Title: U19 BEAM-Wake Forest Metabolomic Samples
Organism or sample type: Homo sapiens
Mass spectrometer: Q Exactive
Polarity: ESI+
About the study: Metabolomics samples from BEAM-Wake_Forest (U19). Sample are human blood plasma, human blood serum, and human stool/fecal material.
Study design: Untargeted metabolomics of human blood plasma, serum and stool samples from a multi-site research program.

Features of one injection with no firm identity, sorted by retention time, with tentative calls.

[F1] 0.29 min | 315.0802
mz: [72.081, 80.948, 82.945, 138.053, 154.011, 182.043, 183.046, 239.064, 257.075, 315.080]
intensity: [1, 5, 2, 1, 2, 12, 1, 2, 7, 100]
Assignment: [M+Na]+ of C10H16N2O8, probably EDTA, O=C(O)CN(CCN(CC(=O)O)CC(=O)O)CC(=O)O. Likely class: Carboxylic acids and derivatives. Estimated probability 0.89.
Annotated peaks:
- m/z 315.080 C10H16N2NaO8+ (precursor)
- m/z 257.075 C8H14N2NaO6+ (loss of C2H2O2)
- m/z 239.064 C8H12N2NaO5+ (loss of C2H4O3)
- m/z 182.043 C6H9NNaO4+
- m/z 154.011 C4H5NNaO4+
- m/z 138.053 C5H9NNaO2+
- m/z 72.081 C4H10N+
Candidates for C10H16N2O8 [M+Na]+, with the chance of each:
- EDTA, O=C(O)CN(CCN(CC(=O)O)CC(=O)O)CC(=O)O (0.89)
- not listed (0.11)

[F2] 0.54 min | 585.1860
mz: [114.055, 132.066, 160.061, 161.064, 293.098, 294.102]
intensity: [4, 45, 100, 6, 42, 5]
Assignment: Fragments with one fitting formula: 160.061 C6H10NO4+, 132.066 C5H10NO3+.

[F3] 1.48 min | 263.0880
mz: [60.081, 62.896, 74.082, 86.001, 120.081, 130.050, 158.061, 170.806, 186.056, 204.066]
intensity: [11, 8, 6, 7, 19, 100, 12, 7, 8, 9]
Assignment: Fragments with one fitting formula: 130.050 C5H8NO3+, 60.081 C3H10N+. Formula candidates: C9H15N2O7+ (score 0.20, explains 40%).

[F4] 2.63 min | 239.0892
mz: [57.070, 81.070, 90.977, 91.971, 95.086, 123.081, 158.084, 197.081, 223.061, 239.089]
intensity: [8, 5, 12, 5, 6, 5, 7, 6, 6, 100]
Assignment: Composition C10H16NaO5+; not identified further. Another ion of the same compound would help confirm this.

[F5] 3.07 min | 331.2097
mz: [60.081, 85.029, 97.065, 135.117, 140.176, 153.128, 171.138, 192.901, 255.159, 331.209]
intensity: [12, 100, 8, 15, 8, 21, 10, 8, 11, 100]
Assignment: [M+Na]+ of C15H32O6; best candidate, uncertain: PPG (5), CC(O)COC(C)COC(C)COC(C)COC(C)CO. Likely class: Organooxygen compounds. Another ion of the same compound would help confirm this. Estimated probability 0.66.
Annotated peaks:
- m/z 331.209 C15H32NaO6+ (precursor)
- m/z 171.138 C10H19O2+
- m/z 153.128 C10H17O+
- m/z 135.117 C10H15+
- m/z 97.065 C6H9O+
- m/z 85.029 C4H5O2+

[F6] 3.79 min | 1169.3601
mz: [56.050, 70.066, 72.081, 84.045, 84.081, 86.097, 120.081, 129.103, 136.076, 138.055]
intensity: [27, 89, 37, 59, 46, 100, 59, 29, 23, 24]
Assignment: Fragments with one fitting formula: 138.055 C7H8NO2+, 136.076 C8H10NO+, 129.103 C6H13N2O+, 120.081 C8H10N+, 86.097 C5H12N+, 84.081 C5H10N+, 84.045 C4H6NO+, 72.081 C4H10N+, 70.066 C4H8N+, 56.050 C3H6N+.

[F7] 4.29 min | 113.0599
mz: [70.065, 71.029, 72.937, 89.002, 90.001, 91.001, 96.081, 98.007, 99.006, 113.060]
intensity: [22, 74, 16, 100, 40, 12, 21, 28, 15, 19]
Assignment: Not annotated.

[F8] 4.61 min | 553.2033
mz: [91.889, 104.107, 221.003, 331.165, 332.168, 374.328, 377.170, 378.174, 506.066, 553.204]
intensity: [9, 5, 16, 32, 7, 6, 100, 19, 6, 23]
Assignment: Precursor loses C6H8O6 to 377.170. Fragments with one fitting formula: 104.107 C5H14NO+.

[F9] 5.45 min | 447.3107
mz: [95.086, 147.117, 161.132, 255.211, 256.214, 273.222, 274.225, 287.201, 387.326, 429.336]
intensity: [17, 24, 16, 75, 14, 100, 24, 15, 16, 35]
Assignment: Likely formula C27H42O5 ([M+H]+, ion C27H43O5+). Estimated probability 0.77.
Annotated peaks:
- m/z 287.201 C19H27O2+
- m/z 273.222 C19H29O+
- m/z 255.211 C19H27+
- m/z 161.132 C12H17+
- m/z 147.117 C11H15+
- m/z 95.086 C7H11+
Candidates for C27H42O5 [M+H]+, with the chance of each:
- CC1COC2(OC3CC4C5CCC6CC(O)CCC6(C)C5CCC4(C)C3C2C)C(O)C1=O (0.09)
- CC1C2C(CC3C4CCC5CC(O)CCC5(C)C4CCC32C)OC12CCC(C(=O)O)CO2 (in silico) (0.04)
- not listed (0.87)

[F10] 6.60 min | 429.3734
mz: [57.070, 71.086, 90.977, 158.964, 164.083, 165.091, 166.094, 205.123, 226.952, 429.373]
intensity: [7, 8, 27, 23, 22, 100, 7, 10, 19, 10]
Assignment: Likely formula C29H48O2 ([M+H]+, ion C29H49O2+). Likely class: Prenol lipids. Estimated probability 0.77.
Annotated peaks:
- m/z 429.373 C29H49O2+ (precursor)
- m/z 205.123 C13H17O2+
- m/z 165.091 C10H13O2+
- m/z 164.083 C10H12O2+•
- m/z 71.086 C5H11+
- m/z 57.070 C4H9+
Candidates, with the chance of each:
- Cc1c(C)c2c(c(C)c1O)CCC(C)(C=CCC(C)CCCC(C)CCCC(C)C)O2 as [M+H]+ (0.13)
- Cc1c(C)c2c(c(C)c1O)CCC(C)(CCCC(C)CCCC(C)CCCC(C)(C)O)O2 as [M+H-H2O]+ (0.07)
- 13-hydroxy-alpha-tocopherol, Cc1c(C)c2c(c(C)c1O)CCC(C)(CCCC(C)CCCC(C)CCCC(C)CO)O2 as [M+H-H2O]+ (0.04)
- not listed (0.76)

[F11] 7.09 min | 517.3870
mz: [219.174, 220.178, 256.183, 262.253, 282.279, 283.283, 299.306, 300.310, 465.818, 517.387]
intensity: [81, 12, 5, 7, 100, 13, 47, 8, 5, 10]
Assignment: Tentative composition C30H54NaO5+. Another ion of the same compound would help confirm this. Some main peaks are unassigned, so the spectrum may be mixed.
